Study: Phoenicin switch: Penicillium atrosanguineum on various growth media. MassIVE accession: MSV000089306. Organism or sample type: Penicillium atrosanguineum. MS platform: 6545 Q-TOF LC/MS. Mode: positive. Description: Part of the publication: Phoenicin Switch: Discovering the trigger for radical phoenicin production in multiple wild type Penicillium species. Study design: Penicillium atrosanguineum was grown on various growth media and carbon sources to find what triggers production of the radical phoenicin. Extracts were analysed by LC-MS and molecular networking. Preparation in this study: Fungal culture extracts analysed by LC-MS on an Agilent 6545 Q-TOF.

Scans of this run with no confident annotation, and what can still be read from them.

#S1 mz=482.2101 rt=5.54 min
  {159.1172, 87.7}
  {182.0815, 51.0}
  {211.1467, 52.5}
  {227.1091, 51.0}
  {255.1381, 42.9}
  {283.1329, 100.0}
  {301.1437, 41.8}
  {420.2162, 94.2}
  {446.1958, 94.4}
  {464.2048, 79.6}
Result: Fragments with one fitting formula: 159.1172 C12H15+.

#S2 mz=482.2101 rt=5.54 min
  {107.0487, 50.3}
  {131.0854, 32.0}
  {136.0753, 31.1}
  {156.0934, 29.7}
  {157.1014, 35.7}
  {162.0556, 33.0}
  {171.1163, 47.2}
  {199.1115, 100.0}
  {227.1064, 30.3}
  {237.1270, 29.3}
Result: Formula candidates: C34H28NO2+ (96% of fragment height). Fragments with one fitting formula: 171.1163 C13H15+, 157.1014 C12H13+, 131.0854 C10H11+.

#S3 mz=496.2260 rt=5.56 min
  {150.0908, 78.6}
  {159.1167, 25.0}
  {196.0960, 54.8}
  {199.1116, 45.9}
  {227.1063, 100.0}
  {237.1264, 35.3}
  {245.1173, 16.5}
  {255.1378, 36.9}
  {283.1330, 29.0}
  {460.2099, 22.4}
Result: Fragments with one fitting formula: 159.1167 C12H15+.

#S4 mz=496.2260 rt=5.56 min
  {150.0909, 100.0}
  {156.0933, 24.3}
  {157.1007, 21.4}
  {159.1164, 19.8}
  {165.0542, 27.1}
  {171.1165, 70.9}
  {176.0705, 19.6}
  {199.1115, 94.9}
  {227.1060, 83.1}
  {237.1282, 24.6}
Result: Fragments with one fitting formula: 171.1165 C13H15+, 159.1164 C12H15+, 157.1007 C12H13+.

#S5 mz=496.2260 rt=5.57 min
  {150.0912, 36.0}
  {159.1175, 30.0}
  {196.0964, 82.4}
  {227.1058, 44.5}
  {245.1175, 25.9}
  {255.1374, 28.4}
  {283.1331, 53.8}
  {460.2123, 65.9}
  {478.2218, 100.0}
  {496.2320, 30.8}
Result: Fragments with one fitting formula: 159.1175 C12H15+.

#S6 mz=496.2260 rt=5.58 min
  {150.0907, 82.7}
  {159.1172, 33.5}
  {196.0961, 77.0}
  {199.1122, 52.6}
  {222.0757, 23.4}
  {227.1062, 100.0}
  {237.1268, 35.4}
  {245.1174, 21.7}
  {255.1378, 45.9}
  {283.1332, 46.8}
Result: Formula candidates: C23H34N3O9+ (93% of fragment height). Fragments with one fitting formula: 159.1172 C12H15+.

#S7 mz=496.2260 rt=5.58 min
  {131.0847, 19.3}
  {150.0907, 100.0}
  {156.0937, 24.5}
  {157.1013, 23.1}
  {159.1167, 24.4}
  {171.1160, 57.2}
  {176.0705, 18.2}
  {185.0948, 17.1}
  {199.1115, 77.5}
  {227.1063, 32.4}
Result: Formula candidates: C35H30NO2+ (100% of fragment height). Fragments with one fitting formula: 171.1160 C13H15+, 159.1167 C12H15+, 157.1013 C12H13+, 131.0847 C10H11+.

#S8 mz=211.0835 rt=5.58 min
  {43.0178, 10.4} = C2H3O+
  {115.0538, 89.1} = C9H7+ (C4H4N2O lost)
  {140.0495, 44.4} = C10H6N+ (C3H5NO lost)
  {142.0653, 14.8} = C10H8N+ (C3H3NO lost)
  {166.0645, 18.1} = C12H8N+ (CH3NO lost)
  {167.0607, 25.9} = C11H7N2+ (C2H4O lost)
  {168.0686, 33.6} = C11H8N2+•
  {169.0754, 100.0} = C11H9N2+ (C2H2O lost)
  {192.0680, 20.7} = C13H8N2+•
  {193.0765, 31.0} = C13H9N2+ (H2O lost)
Result: Likely formula C13H10N2O ([M+H]+, ion C13H11N2O+). (p = 0.89)

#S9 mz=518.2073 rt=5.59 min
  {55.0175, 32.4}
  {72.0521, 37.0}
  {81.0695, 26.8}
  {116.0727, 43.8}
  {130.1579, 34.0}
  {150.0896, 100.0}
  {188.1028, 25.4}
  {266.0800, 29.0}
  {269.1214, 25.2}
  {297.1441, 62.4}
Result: Fragments with one fitting formula: 130.1579 C8H20N+, 81.0695 C6H9+, 55.0175 C3H3O+.

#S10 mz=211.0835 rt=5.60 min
  {115.0530, 90.4} = C9H7+ (C4H4N2O lost)
  {139.0542, 13.4} = C11H7+ (C2H4N2O lost)
  {140.0492, 46.0} = C10H6N+ (C3H5NO lost)
  {142.0641, 19.0} = C10H8N+ (C3H3NO lost)
  {166.0636, 12.8}
  {167.0599, 40.2} = C11H7N2+ (C2H4O lost)
  {168.0682, 31.9} = C11H8N2+•
  {169.0750, 100.0} = C11H9N2+ (C2H2O lost)
  {192.0662, 23.8}
  {193.0751, 32.6} = C13H9N2+ (H2O lost)
Result: Likely formula C13H10N2O ([M+H]+, ion C13H11N2O+). (p = 0.89)

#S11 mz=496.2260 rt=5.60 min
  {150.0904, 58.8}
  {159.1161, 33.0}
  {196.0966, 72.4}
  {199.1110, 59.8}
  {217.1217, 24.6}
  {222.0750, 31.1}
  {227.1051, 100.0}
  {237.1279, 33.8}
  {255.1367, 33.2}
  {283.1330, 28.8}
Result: Fragments with one fitting formula: 159.1161 C12H15+.

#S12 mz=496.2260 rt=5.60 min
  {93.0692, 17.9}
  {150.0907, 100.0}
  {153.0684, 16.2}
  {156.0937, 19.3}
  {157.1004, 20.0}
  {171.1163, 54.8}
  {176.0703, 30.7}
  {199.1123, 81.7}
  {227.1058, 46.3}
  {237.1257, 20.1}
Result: Fragments with one fitting formula: 171.1163 C13H15+, 157.1004 C12H13+, 93.0692 C7H9+.

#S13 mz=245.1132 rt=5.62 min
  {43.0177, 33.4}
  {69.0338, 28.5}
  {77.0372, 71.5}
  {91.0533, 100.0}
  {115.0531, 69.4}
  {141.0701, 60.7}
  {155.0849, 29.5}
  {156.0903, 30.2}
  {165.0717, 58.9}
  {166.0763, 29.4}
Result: Fragments with one fitting formula: 69.0338 C4H5O+, 43.0177 C2H3O+.

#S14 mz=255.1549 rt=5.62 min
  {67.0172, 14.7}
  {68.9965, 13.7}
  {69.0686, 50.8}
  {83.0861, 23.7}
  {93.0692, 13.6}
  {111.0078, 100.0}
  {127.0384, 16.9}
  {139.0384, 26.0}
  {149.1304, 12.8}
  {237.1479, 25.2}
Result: Fragments with one fitting formula: 83.0861 C6H11+.

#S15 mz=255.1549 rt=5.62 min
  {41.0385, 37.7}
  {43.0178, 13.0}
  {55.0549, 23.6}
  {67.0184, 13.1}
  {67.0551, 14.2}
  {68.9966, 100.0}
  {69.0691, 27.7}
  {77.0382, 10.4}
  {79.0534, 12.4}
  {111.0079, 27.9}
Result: Formula candidates: C9H23N2O6+ (89% of fragment height). Fragments with one fitting formula: 69.0691 C5H9+, 67.0551 C5H7+, 67.0184 C4H3O+, 55.0549 C4H7+, 43.0178 C2H3O+, 41.0385 C3H5+.

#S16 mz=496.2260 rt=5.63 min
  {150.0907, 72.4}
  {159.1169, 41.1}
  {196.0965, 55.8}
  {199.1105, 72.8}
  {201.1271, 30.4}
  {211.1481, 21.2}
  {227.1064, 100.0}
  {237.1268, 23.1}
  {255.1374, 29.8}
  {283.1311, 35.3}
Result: Formula candidates: C23H34N3O9+ (93% of fragment height). Fragments with one fitting formula: 159.1169 C12H15+.

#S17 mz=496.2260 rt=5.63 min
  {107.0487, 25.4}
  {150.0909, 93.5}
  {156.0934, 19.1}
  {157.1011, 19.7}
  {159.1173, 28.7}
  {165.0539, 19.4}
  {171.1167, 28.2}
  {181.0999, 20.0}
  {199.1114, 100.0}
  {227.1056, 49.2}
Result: Fragments with one fitting formula: 171.1167 C13H15+, 159.1173 C12H15+, 157.1011 C12H13+.

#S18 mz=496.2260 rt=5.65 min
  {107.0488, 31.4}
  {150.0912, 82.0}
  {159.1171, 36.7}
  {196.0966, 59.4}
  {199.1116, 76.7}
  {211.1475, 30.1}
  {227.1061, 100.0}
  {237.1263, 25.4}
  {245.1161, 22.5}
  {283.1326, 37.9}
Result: Fragments with one fitting formula: 159.1171 C12H15+.

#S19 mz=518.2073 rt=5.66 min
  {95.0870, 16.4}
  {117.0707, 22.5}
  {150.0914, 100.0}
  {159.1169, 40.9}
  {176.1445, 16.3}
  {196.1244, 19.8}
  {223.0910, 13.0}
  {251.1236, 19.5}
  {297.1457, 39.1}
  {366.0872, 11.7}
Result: Fragments with one fitting formula: 159.1169 C12H15+, 117.0707 C9H9+.

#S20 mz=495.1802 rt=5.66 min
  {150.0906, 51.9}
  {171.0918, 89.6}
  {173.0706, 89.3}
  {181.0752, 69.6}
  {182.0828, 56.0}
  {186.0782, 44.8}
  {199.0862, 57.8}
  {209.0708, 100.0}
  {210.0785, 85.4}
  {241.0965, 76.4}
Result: Formula candidates: C19H31N2O13+ (97% of fragment height).

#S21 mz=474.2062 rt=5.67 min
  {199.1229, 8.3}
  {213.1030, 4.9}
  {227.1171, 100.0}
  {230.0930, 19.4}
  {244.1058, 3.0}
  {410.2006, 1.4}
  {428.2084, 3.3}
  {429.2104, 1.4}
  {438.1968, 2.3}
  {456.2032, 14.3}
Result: Formula candidates: C20H32N3O10+ (79% of fragment height).

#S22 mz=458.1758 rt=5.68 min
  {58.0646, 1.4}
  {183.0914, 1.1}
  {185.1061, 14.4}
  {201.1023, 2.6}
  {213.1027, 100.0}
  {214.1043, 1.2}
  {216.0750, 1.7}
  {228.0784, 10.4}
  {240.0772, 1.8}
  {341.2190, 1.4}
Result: Formula candidates: C19H28N3O10+ (92% of fragment height).

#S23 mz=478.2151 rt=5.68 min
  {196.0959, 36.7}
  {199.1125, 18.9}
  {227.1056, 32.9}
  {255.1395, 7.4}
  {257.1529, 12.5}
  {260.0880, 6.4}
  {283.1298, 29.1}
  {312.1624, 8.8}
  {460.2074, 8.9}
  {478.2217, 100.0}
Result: Formula candidates: C27H32N3O3S+ (81% of fragment height); C24H30F2N3O5+ (84% of fragment height). Neutral losses: H2O to 460.2074.

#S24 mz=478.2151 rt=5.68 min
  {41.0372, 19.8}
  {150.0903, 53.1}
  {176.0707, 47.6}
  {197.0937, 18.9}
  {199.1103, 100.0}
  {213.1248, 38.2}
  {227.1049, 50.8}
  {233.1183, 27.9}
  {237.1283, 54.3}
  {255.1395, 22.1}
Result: Formula candidates: C27H32N3O3S+ (89% of fragment height).

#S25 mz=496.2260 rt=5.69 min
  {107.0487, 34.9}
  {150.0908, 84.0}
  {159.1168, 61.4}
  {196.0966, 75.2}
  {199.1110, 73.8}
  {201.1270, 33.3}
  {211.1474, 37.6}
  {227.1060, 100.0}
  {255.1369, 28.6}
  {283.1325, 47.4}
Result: Fragments with one fitting formula: 159.1168 C12H15+.

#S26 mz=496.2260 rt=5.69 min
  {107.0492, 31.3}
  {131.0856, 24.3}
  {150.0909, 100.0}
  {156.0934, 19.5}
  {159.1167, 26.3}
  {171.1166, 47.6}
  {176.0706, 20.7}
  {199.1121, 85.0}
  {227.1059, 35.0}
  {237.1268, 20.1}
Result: Fragments with one fitting formula: 171.1166 C13H15+, 159.1167 C12H15+, 131.0856 C10H11+.

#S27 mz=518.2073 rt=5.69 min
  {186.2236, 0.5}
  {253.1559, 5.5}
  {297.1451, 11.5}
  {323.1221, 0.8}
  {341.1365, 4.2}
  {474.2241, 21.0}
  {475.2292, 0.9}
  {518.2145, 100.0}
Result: Formula candidates: C23H38NO8P2+ (89% of fragment height).

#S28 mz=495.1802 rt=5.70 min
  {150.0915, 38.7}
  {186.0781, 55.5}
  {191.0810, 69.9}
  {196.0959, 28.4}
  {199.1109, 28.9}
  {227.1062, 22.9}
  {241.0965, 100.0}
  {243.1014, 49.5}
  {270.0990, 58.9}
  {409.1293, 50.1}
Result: Fragments with one fitting formula: 150.0915 C9H12NO+.

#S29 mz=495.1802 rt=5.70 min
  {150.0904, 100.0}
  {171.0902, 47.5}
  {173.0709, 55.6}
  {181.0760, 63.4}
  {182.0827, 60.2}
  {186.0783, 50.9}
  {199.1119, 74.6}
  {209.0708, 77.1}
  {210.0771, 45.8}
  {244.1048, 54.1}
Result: Unknown.

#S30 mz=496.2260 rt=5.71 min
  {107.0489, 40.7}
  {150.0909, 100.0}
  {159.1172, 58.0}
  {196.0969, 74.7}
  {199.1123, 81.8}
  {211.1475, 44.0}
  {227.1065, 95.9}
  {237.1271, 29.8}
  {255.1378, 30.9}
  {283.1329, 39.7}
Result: Fragments with one fitting formula: 159.1172 C12H15+.
